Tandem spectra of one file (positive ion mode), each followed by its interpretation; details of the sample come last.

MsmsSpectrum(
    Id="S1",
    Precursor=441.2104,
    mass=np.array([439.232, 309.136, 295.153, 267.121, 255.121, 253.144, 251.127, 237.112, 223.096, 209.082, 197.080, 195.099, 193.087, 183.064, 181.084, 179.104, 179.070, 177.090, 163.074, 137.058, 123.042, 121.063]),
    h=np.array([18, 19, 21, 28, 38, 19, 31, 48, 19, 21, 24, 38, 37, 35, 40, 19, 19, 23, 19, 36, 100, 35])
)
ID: Ion C20H34NaO9+, likely [M+Na]+ of C20H34O9; structure open. This scan alone may not settle the call. tR 8.1 min.
Annotated peaks: 121.063 C6H10NaO+; 137.058 C6H10NaO2+; 163.074 C8H12NaO2+; 179.070 C10H11O3+; 179.104 C9H16NaO2+; 181.084 C8H14NaO3+; 183.064 C7H12NaO4+; 193.087 C11H13O3+; 197.080 C8H14NaO4+; 209.082 C11H13O4+; 223.096 C10H16NaO4+; 237.112 C13H17O4+; 251.127 C12H20NaO4+; 253.144 C14H21O4+; 255.121 C11H20NaO5+; 267.121 C12H20NaO5+; 295.153 C14H24NaO5+

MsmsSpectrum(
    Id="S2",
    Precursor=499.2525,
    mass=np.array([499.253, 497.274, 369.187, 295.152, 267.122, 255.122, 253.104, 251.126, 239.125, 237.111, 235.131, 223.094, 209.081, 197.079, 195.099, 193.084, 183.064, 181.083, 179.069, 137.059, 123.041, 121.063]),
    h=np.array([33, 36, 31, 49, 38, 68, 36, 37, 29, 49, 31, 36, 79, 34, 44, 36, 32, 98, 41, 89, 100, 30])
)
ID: Unassigned. tR 8.2 min.

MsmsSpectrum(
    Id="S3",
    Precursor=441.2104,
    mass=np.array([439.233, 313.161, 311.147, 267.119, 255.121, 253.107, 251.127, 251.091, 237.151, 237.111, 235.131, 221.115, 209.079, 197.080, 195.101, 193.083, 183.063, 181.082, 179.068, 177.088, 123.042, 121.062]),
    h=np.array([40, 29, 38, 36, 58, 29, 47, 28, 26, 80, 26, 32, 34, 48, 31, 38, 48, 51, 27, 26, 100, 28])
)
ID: Ion C20H34NaO9+, likely [M+Na]+ of C20H34O9; structure open. This scan alone may not settle the call. tR 8.1 min.
Annotated peaks: 121.062 C6H10NaO+; 179.068 C8H12NaO3+; 183.063 C7H12NaO4+; 195.101 C9H16NaO3+; 197.080 C8H14NaO4+; 209.079 C9H14NaO4+; 221.115 C11H18NaO3+; 235.131 C12H20NaO3+; 237.111 C11H18NaO4+; 251.127 C12H20NaO4+; 253.107 C13H17O5+; 255.121 C11H20NaO5+; 311.147 C14H24NaO6+

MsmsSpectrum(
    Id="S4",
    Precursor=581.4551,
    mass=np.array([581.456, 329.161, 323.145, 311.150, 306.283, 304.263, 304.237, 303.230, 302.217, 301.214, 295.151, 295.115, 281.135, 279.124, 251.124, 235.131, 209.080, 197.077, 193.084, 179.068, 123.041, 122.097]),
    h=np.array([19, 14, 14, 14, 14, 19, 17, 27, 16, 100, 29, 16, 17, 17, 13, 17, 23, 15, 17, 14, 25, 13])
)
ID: Ion C36H62NaO4+, likely [M+Na]+ of C36H62O4; structure open. tR 7.9 min.

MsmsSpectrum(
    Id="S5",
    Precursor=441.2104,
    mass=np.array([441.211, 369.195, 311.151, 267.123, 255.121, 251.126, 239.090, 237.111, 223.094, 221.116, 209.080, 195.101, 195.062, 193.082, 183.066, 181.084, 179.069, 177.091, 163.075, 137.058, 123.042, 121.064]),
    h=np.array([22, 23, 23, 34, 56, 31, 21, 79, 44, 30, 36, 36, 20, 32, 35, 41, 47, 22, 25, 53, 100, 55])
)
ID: Ion C20H34NaO9+, likely [M+Na]+ of C20H34O9; structure open. This scan alone may not settle the call. tR 8.1 min.
Annotated peaks: 121.064 C6H10NaO+; 137.058 C6H10NaO2+; 163.075 C10H11O2+; 177.091 C11H13O2+; 179.069 C8H12NaO3+; 181.084 C8H14NaO3+; 183.066 C9H11O4+; 195.101 C9H16NaO3+; 221.116 C11H18NaO3+; 223.094 C10H16NaO4+; 237.111 C11H18NaO4+; 239.090 C10H16NaO5+; 251.126 C12H20NaO4+; 255.121 C11H20NaO5+; 267.123 C14H19O5+; 311.151 C16H23O6+; 441.211 precursor

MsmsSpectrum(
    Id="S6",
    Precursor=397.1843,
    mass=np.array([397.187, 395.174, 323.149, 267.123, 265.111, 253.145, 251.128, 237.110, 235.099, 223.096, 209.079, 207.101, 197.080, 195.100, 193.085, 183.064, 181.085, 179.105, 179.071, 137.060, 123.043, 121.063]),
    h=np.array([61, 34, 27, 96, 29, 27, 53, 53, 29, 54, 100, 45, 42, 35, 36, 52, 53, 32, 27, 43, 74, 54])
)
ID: Not annotated. tR 8.2 min.

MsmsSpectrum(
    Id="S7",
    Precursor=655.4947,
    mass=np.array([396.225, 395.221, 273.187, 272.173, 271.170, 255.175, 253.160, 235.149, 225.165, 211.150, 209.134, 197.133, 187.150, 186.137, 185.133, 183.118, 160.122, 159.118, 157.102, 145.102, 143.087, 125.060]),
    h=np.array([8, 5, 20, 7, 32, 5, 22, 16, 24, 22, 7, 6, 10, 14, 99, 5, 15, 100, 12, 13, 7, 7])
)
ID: By mass alone: 159.118 C12H15+, 145.102 C11H13+, 143.087 C11H11+, 125.060 C7H9O2+. tR 7.9 min.

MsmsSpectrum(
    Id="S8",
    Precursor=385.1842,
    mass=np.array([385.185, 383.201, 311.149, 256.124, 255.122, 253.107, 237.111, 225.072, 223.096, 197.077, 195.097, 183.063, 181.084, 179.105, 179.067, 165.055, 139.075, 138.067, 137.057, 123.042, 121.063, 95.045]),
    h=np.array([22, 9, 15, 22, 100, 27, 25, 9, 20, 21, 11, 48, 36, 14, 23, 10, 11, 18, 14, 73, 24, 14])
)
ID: Tentative composition C17H30NaO8+. tR 8.4 min.
Annotated peaks: 121.063 C6H10NaO+; 137.057 C6H10NaO2+; 138.067 C8H10O2+•; 139.075 C8H11O2+; 165.055 C9H9O3+; 179.105 C9H16NaO2+; 181.084 C8H14NaO3+; 183.063 C7H12NaO4+; 237.111 C11H18NaO4+; 255.122 C11H20NaO5+; 311.149 C14H24NaO6+ (loss of C3H6O2); 385.185 precursor

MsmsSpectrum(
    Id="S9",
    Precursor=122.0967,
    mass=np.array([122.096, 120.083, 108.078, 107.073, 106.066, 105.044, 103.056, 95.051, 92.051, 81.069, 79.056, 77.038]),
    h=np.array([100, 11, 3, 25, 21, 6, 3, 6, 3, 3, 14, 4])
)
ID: Ion C8H12N+, likely [M+H]+ of C8H11N; structure open. This scan alone may not settle the call. tR 8.3 min.
Chance of each structure for C8H11N [M+H]+: 2,4,6-Trimethylpyridine, Cc1cc(C)nc(C)c1, p=17%; 3,5-Xylidine, Cc1cc(C)cc(N)c1, p=3%; 2,3-Xylidine, Cc1cccc(N)c1C, p=3%; 2,4-Dimethylaniline, Cc1ccc(N)c(C)c1, p=3%; something else, p=74%
Annotated peaks: 77.038 C6H5+ (loss of C2H7N); 81.069 C6H9+ (loss of C2H3N); 92.051 C6H6N+ (loss of C2H6); 106.066 C7H8N+ (loss of CH4); 107.073 C7H9N+•; 122.096 precursor

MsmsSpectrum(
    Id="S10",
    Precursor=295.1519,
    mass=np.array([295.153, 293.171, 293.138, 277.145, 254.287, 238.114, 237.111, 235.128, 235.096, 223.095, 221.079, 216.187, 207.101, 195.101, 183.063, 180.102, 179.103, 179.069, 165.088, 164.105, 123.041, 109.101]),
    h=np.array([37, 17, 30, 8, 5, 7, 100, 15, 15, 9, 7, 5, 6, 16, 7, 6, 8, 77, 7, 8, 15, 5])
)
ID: Tentative composition C14H24NaO5+. tR 8.3 min.
Chance of each structure for C14H24O5 [M+Na]+: 1,2-bis[(4S)-2,2-dimethyl-1,3-dioxolan-4-yl]but-3-en-2-ol, C=CC(O)(CC1COC(C)(C)O1)C1COC(C)(C)O1, p=16%; something else, p=84%
Annotated peaks: 109.101 C8H13+; 179.069 C8H12NaO3+; 183.063 C7H12NaO4+; 207.101 C12H15O3+ (loss of C2H9NaO2); 221.079 C10H14NaO4+ (loss of C4H10O); 223.095 C10H16NaO4+ (loss of C4H8O); 235.096 C11H16NaO4+ (loss of C3H8O); 237.111 C11H18NaO4+ (loss of C3H6O); 295.153 precursor

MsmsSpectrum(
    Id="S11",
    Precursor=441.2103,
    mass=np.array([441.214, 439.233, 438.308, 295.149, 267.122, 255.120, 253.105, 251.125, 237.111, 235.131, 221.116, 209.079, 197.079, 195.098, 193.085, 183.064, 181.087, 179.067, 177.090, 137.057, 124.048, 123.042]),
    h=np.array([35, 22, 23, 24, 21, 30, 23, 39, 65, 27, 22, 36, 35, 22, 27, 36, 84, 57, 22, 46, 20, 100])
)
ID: Ion C20H34NaO9+, likely [M+Na]+ of C20H34O9; structure open. This scan alone may not settle the call. tR 7.9 min.
Annotated peaks: 177.090 C9H14NaO2+; 181.087 C10H13O3+; 183.064 C7H12NaO4+; 193.085 C9H14NaO3+; 197.079 C8H14NaO4+; 209.079 C9H14NaO4+; 221.116 C11H18NaO3+; 235.131 C12H20NaO3+; 237.111 C11H18NaO4+; 253.105 C11H18NaO5+; 267.122 C12H20NaO5+; 441.214 precursor

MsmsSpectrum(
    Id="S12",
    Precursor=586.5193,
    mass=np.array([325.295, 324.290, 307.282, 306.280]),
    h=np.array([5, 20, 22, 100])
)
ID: Ion C38H68NO3+, likely [M+H]+ of C38H67NO3; structure open. tR 8.2 min.
Chance of each structure for C38H67NO3 [M+H]+: CCCCCC=CCC=CCCCCCCCC(=O)NCCOC(=O)CCCCCCCC=CCC=CCCCCC (in silico), p=17%; CCCCCC=CCC=CCCCCCCCC(=O)N(CCO)C(=O)CCCCCCCC=CCC=CCCCCC, p=14%; something else, p=69%
Annotated peaks: 306.280 C20H36NO+; 324.290 C20H38NO2+

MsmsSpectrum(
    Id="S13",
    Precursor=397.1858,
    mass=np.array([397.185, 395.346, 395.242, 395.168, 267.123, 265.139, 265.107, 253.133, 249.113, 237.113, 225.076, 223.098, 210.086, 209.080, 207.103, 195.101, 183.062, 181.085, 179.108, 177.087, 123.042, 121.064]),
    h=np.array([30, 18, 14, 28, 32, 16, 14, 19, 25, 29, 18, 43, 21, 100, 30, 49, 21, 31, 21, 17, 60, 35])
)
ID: Ion C18H30NaO8+, likely [M+Na]+ of C18H30O8; structure open. This scan alone may not settle the call. tR 8.2 min.
Annotated peaks: 179.108 C11H15O2+; 181.085 C8H14NaO3+; 195.101 C9H16NaO3+; 207.103 C12H15O3+; 209.080 C9H14NaO4+; 223.098 C12H15O4+; 225.076 C11H13O5+; 237.113 C13H17O4+; 267.123 C14H19O5+; 397.185 precursor

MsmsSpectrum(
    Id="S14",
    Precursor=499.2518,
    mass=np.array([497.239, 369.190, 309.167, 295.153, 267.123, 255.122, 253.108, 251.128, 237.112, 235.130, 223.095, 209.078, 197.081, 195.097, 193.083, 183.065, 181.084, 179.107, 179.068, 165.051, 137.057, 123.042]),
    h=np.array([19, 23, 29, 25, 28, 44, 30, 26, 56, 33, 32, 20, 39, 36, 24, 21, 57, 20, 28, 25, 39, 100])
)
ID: Not annotated. tR 8.1 min.

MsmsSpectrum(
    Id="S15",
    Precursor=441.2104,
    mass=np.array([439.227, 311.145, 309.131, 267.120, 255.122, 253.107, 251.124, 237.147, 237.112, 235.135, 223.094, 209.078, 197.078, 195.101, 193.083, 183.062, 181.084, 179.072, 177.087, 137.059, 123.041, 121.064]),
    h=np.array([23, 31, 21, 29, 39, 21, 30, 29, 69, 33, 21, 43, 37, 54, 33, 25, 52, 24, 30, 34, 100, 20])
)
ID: Ion formula C20H34NaO9+; adduct and structure open. This scan alone may not settle the call. tR 7.9 min.

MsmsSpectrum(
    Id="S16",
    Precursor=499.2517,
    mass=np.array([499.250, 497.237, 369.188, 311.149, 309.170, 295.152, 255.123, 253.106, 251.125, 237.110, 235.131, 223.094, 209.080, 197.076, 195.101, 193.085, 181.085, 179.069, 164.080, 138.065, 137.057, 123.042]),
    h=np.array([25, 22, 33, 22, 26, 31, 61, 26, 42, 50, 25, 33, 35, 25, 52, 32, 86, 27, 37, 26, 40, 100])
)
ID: Unknown. tR 8.1 min.

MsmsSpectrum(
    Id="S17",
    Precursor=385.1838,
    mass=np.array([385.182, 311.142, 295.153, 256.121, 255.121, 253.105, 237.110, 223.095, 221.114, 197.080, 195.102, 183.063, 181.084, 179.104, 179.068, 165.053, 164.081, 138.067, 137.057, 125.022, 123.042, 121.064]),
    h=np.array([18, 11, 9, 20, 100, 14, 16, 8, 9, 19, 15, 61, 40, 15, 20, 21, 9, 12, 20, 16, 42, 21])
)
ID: Tentative composition C17H30NaO8+. tR 8.4 min.
Annotated peaks: 121.064 C6H10NaO+; 125.022 C4H6NaO3+; 137.057 C6H10NaO2+; 165.053 C7H10NaO3+; 179.068 C8H12NaO3+; 179.104 C9H16NaO2+; 181.084 C8H14NaO3+; 183.063 C7H12NaO4+; 195.102 C11H15O3+; 197.080 C8H14NaO4+; 223.095 C10H16NaO4+; 237.110 C11H18NaO4+; 253.105 C11H18NaO5+; 255.121 C11H20NaO5+; 295.153 C14H24NaO5+ (loss of C3H6O3); 385.182 precursor

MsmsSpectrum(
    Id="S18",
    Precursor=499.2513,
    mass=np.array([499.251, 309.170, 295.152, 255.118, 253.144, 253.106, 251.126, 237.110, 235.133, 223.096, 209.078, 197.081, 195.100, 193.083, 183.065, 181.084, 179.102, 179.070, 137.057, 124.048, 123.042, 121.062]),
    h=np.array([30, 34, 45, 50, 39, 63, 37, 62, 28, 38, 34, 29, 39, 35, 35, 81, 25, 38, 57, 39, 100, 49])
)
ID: Unassigned. tR 7.9 min.

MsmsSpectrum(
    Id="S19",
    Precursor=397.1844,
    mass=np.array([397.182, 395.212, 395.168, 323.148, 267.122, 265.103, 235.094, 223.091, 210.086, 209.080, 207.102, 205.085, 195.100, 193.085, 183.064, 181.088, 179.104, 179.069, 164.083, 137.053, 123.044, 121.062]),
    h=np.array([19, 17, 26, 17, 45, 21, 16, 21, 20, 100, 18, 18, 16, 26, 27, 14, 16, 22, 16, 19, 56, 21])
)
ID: Tentative composition C18H30NaO8+. tR 8.2 min.
Chance of each structure for C18H30O8 [M+Na]+: tetraethyl hexane-1,1,6,6-tetracarboxylate, CCOC(=O)C(CCCCC(C(=O)OCC)C(=O)OCC)C(=O)OCC, p=14%; something else, p=86%
Annotated peaks: 121.062 C6H10NaO+; 164.083 C10H12O2+•; 179.069 C8H12NaO3+; 179.104 C9H16NaO2+; 193.085 C9H14NaO3+; 195.100 C9H16NaO3+; 205.085 C10H14NaO3+; 207.102 C12H15O3+; 209.080 C9H14NaO4+; 235.094 C11H16NaO4+; 267.122 C12H20NaO5+; 323.148 C15H24NaO6+ (loss of C3H6O2); 397.182 precursor

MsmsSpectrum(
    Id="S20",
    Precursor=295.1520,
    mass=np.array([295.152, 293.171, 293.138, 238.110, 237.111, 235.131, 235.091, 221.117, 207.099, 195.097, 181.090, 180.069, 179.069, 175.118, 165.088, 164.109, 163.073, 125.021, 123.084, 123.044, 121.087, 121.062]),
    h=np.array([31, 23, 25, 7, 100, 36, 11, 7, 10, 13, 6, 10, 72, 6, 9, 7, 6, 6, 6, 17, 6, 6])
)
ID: Tentative composition C14H24NaO5+. tR 8.2 min.
Chance of each structure for C14H24O5 [M+Na]+: 1,2-bis[(4S)-2,2-dimethyl-1,3-dioxolan-4-yl]but-3-en-2-ol, C=CC(O)(CC1COC(C)(C)O1)C1COC(C)(C)O1, p=16%; something else, p=84%
Annotated peaks: 121.062 C6H10NaO+; 125.021 C4H6NaO3+; 163.073 C8H12NaO2+; 165.088 C8H14NaO2+; 179.069 C8H12NaO3+; 207.099 C10H16NaO3+ (loss of C4H8O2); 221.117 C13H17O3+ (loss of CH7NaO2); 235.131 C12H20NaO3+ (loss of C2H4O2); 237.111 C11H18NaO4+ (loss of C3H6O); 295.152 precursor

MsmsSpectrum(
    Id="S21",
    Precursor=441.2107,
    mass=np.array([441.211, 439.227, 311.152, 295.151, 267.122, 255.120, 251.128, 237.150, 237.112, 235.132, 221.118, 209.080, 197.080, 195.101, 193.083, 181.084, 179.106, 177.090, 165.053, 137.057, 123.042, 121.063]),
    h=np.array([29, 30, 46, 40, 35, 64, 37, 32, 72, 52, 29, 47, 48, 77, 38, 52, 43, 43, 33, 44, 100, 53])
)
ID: Ion C20H34NaO9+, likely [M+Na]+ of C20H34O9; structure open. This scan alone may not settle the call. tR 8.1 min.
Annotated peaks: 121.063 C6H10NaO+; 137.057 C6H10NaO2+; 165.053 C7H10NaO3+; 177.090 C9H14NaO2+; 181.084 C8H14NaO3+; 193.083 C9H14NaO3+; 195.101 C9H16NaO3+; 197.080 C8H14NaO4+; 221.118 C13H17O3+; 235.132 C12H20NaO3+; 237.112 C13H17O4+; 237.150 C14H21O3+; 251.128 C14H19O4+; 267.122 C12H20NaO5+; 441.211 precursor

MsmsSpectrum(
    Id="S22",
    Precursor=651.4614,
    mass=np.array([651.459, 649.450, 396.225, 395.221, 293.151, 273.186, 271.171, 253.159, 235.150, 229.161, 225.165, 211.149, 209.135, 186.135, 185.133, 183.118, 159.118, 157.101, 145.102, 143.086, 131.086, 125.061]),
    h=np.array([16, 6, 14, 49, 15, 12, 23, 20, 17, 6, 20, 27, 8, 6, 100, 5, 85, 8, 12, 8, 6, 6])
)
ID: Tentative composition C39H64NaO6+. tR 7.9 min.
Annotated peaks: 131.086 C10H11+; 143.086 C11H11+; 145.102 C11H13+; 157.101 C12H13+; 159.118 C12H15+; 183.118 C14H15+; 185.133 C14H17+; 211.149 C16H19+; 225.165 C17H21+; 235.150 C18H19+; 253.159 C18H21O+; 271.171 C18H23O2+; 273.186 C18H25O2+; 395.221 C23H32NaO4+; 651.459 precursor

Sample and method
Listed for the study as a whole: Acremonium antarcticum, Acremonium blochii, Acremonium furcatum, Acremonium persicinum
Instrument: impact HD
Preparation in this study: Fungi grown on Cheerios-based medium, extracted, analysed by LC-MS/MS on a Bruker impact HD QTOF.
Medium: Cheerios-based medium
Method: LC-MS/MS, Bruker impact HD
Study: Metabolomic fungi samples grown on a Cheerios-based medium
MassIVE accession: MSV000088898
